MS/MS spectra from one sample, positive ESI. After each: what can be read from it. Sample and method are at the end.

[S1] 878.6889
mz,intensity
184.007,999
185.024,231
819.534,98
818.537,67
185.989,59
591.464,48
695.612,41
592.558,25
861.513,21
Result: A weak lead: PC O-44:6, C52H94NO7P, [M+H]+. What was isolated is the M+2 isotope of that ion. It comes off at 1382 s.

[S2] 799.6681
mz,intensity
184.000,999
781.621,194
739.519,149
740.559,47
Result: Probably SM 41:2;O2, C46H91N2O6P, as [M+H]+. This scan alone may not settle the call. It comes off at 1384 s.
Peaks: m/z 184.000 C3H7NO6P+

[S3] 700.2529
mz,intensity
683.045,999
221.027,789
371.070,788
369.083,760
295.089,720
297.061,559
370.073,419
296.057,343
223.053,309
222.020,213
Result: Reads as siloxane background ion. This scan alone may not settle the call. It comes off at 1385 s.

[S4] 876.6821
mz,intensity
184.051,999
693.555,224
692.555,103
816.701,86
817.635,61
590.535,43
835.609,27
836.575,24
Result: Tentative composition C52H95NO7P+. This scan alone may not settle the call. It comes off at 1388 s.
Peaks: m/z 184.051 C12H8O2+•

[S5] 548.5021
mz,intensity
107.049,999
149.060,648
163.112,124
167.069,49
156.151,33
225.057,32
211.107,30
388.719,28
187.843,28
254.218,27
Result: Likely Irganox 1076, CCCCCCCCCCCCCCCCCCOC(=O)CCc1cc(C(C)(C)C)c(O)c(C(C)(C)C)c1 or a close isomer (C35H62O3, [M+NH4]+). It comes off at 1395 s.
Chance of each structure for C35H62O3 [M+NH4]+: Irganox 1076, CCCCCCCCCCCCCCCCCCOC(=O)CCc1cc(C(C)(C)C)c(O)c(C(C)(C)C)c1: 0.80 | other: 0.20
Peaks: m/z 107.049 C7H7O+ | m/z 149.060 C9H9O2+ | m/z 163.112 C11H15O+

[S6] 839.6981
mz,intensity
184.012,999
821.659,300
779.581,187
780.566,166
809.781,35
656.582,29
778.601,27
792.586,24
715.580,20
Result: Tentative composition C49H96N2O6P+. This scan alone may not settle the call. It comes off at 1397 s.

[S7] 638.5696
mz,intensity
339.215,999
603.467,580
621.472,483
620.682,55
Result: Composition C39H76NO5+; not identified further. This scan alone may not settle the call. Much of the strong signal is not assigned to this ion. It comes off at 1398 s.

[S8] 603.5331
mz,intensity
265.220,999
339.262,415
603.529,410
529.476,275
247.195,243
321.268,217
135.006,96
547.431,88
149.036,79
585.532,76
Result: Composition C39H71O4+; not identified further. This scan alone may not settle the call. Much of the strong signal is not assigned to this ion. It comes off at 1400 s.

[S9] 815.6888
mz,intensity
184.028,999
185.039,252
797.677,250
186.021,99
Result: A weak lead: SM 42:2;O2, C47H93N2O6P, [M+H]+. What was isolated is the M+2 isotope of that ion. It comes off at 1404 s.

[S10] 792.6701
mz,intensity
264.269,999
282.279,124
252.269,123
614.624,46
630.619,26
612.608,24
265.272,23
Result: Probably HexCer 42:2;O2, C48H91NO8, as [M+H-H2O]+. It comes off at 1407 s.
Peaks: m/z 252.269 C17H34N+ | m/z 264.269 C18H34N+ | m/z 282.279 C18H36NO+ | m/z 614.624 C42H80NO+

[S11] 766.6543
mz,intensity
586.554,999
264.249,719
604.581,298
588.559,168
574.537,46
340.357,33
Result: C46H88NO7+; most likely C46H89NO8 as [M+H-H2O]+. No structure assigned. This scan alone may not settle the call. It comes off at 1409 s.
Peaks: m/z 586.554 C39H72NO2+ | m/z 604.581 C43H74N+

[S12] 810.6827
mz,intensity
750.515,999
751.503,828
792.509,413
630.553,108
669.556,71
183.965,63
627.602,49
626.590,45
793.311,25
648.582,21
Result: Tentative composition C48H92NO8+. This scan alone may not settle the call. Much of the strong signal is not assigned to this ion. It comes off at 1412 s.

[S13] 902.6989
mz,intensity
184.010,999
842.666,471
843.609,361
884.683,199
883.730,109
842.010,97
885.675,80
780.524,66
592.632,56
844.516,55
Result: Tentative composition C54H97NO7P+. This scan alone may not settle the call. It comes off at 1417 s.

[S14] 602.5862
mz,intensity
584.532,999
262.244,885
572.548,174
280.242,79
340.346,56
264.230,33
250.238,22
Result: Composition C40H76NO2+; not identified further. This scan alone may not settle the call. Much of the strong signal is not assigned to this ion. It comes off at 1420 s.

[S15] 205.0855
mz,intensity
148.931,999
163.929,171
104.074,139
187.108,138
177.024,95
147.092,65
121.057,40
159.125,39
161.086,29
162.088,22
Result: Tentative composition C12H13O3+. This scan alone may not settle the call. Much of the strong signal is not assigned to this ion. It comes off at 1420 s.

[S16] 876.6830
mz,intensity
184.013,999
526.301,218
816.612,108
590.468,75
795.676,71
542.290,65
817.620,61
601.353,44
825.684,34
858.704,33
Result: Tentative composition C52H95NO7P+. This scan alone may not settle the call. It comes off at 1423 s.
Peaks: m/z 590.468 C36H65NO3P+

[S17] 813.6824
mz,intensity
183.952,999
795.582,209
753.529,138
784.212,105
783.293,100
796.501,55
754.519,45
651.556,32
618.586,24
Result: Tentative composition C47H94N2O6P+. This scan alone may not settle the call. Much of the strong signal is not assigned to this ion. It comes off at 1424 s.

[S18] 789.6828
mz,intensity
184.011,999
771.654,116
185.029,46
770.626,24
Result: Tentative composition C45H94N2O6P+. This scan alone may not settle the call. It comes off at 1425 s.

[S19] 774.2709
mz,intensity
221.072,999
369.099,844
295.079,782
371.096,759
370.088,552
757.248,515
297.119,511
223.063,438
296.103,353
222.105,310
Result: Reads as siloxane background ion. This scan alone may not settle the call. It comes off at 1430 s.

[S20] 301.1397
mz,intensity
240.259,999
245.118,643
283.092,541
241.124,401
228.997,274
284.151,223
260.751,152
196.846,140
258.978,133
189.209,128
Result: Tentative composition C16H22NaO4+. Another ion of the same compound would help confirm this. It comes off at 1430 s.

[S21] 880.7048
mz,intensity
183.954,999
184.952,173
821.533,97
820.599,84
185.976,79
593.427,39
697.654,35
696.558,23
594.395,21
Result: Tentative composition C52H97NO7P+. What was isolated is the M+2 isotope of that ion. It comes off at 1433 s.

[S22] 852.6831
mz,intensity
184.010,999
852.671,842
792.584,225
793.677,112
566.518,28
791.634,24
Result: Tentative composition C50H95NO7P+. This scan alone may not settle the call. Much of the strong signal is not assigned to this ion. It comes off at 1434 s.

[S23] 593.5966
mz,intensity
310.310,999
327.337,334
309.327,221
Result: Likely CCCCCCCCCCCCCCCCCC(=O)NCCNC(=O)CCCCCCCCCCCCCCCCC or a close isomer (C38H76N2O2, [M+H]+). It comes off at 1435 s.
Chance of each structure for C38H76N2O2 [M+H]+: CCCCCCCCCCCCCCCCCC(=O)NCCNC(=O)CCCCCCCCCCCCCCCCC: 0.75 | other: 0.25
Peaks: m/z 309.327 C20H41N2+ | m/z 310.310 C20H40NO+ | m/z 327.337 C20H43N2O+

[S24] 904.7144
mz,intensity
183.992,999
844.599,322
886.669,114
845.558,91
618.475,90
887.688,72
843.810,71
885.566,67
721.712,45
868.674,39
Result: Tentative composition C54H99NO7P+. This scan alone may not settle the call. It comes off at 1438 s.
Peaks: m/z 183.992 C7H5O4P+• | m/z 887.688 C54H96O7P+ loss of NH3

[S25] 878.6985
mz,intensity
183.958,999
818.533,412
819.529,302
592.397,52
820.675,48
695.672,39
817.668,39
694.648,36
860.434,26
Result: Tentative composition C52H97NO7P+. This scan alone may not settle the call. Much of the strong signal is not assigned to this ion. It comes off at 1440 s.

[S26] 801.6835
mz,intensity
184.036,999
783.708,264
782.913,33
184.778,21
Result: Tentative composition C46H94N2O6P+. It comes off at 1442 s.
Peaks: m/z 184.036 C4H11NO5P+

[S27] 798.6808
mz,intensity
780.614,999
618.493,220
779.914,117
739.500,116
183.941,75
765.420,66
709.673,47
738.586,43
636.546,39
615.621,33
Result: Composition C47H92NO8+; not identified further. This scan alone may not settle the call. It comes off at 1444 s.

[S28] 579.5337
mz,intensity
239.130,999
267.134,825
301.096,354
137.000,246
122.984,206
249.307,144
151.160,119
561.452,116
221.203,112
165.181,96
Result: Composition C37H71O4+; not identified further. This scan alone may not settle the call. It comes off at 1450 s.

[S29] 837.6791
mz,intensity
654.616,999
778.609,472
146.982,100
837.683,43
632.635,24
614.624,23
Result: Probably SM 42:1;O2, C47H95N2O6P, as [M+Na]+. It comes off at 1453 s.
Peaks: m/z 146.982 C2H5NaO4P+ | m/z 778.609 C44H86NNaO6P+ loss of C3H9N | m/z 837.683 precursor

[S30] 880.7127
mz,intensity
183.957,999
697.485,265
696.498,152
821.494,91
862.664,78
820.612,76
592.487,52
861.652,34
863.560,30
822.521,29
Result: Probably PC O-44:4, C52H98NO7P, as [M+H]+. This scan alone may not settle the call. It comes off at 1457 s.
Peaks: m/z 592.487 C36H67NO3P+ | m/z 696.498 C39H71NO7P+

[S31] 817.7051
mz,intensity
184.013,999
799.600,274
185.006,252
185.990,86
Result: Tentative composition C47H96N2O6P+. What was isolated is the M+2 isotope of that ion. It comes off at 1460 s.

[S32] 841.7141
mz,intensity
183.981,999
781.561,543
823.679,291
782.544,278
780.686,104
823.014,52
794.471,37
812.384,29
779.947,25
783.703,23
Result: Tentative composition C49H98N2O6P+. This scan alone may not settle the call. Much of the strong signal is not assigned to this ion. It comes off at 1461 s.

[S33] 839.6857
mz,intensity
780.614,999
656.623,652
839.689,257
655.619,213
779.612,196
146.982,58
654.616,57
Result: Tentative composition C47H95N2NaO6P+. What was isolated is the M+2 isotope of that ion. It comes off at 1461 s.

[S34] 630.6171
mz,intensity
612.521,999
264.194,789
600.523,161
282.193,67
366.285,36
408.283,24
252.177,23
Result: Tentative composition C42H80NO2+. This scan alone may not settle the call. Much of the strong signal is not assigned to this ion. It comes off at 1463 s.

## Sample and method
Organism or sample type: Homo sapiens
Acquired on: LTQ Velos ETD
This injection: material: blood plasma; method: LC-MS/MS lipidomics positive mode; clinical group: undiagnosed disease network participant (proband or relative)
Project: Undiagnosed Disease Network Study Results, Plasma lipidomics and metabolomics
